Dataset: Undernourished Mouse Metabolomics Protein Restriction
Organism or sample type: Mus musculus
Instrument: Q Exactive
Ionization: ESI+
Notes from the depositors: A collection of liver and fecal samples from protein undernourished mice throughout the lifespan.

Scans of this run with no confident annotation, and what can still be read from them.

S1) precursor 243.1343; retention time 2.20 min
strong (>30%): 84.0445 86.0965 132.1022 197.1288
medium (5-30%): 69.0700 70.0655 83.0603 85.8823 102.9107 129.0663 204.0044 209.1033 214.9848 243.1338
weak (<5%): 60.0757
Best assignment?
Ion C11H19N2O4+, likely [M+H]+ of C11H18N2O4; structure open. Class: Carboxylic acids and derivatives. Confidence 0.81.
Peaks:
  69.0700: C5H9+
  70.0655: C4H8N+
  83.0603: C4H7N2+
  84.0445: C4H6NO+
  86.0965: C5H12N+
  129.0663: C5H9N2O2+
  132.1022: C6H14NO2+
  197.1288: C10H17N2O2+
  243.1338: C11H19N2O4+ (precursor)
Possible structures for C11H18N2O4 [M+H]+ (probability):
  3-(5-butan-2-yl-3,6-dioxopiperazin-2-yl)propanoic acid, CCC(C)C1NC(=O)C(CCC(=O)O)NC1=O, p=6%
  PyroglutamylIsoleucine, CCC(C)C(NC(=O)C1CCC(=O)N1)C(=O)O, p=6%
  Pyroglutamylleucine, CC(C)CC(NC(=O)C1CCC(=O)N1)C(=O)O, p=5%
  not listed, p=83%

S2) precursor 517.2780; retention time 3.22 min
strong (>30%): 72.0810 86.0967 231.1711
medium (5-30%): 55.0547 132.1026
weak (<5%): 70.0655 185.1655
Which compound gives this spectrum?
By mass alone: 132.1026 C6H14NO2+, 86.0967 C5H12N+, 72.0810 C4H10N+, 55.0547 C4H7+. Possible markers: 86.0967 (leucine or isoleucine immonium). Ranked ion formulas (unconfirmed): C24H41N2O10+, score 0.39.

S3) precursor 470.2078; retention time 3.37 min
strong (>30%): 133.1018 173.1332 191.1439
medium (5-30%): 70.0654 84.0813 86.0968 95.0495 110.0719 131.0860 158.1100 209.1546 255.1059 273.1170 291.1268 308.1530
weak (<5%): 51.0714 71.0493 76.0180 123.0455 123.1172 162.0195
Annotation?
Mass differences fit C6H10O5 to 308.1530. By mass alone: 173.1332 C13H17+, 133.1018 C10H13+, 131.0860 C10H11+, 95.0495 C6H7O+, 86.0968 C5H12N+, 84.0813 C5H10N+, 70.0654 C4H8N+. Ranked ion formulas (unconfirmed): C19H36NO10S+, score 0.35.
